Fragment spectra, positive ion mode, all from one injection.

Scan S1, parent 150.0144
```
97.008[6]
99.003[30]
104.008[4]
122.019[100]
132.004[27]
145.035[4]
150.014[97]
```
Losses from the precursor: H2O to 132.004, CO to 122.019. Retention 0.6 min.

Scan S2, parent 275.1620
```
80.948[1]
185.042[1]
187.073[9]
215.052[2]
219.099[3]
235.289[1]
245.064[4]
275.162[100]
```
Best ion formula, uncertain: C15H24NaO3+. Estimated probability 0.55. Retention 10.1 min.
Annotated peaks: 187.073: C10H12NaO2+ (C5H12O lost) | 219.099: C11H16NaO3+ (C4H8 lost) | 275.162: C15H24NaO3+ precursor

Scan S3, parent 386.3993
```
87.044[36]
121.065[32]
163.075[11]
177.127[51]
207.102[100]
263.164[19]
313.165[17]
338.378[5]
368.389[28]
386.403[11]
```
Best ion formula, uncertain: C24H52NO2+. Retention 10.8 min.

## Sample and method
Instrument: Q Exactive
Run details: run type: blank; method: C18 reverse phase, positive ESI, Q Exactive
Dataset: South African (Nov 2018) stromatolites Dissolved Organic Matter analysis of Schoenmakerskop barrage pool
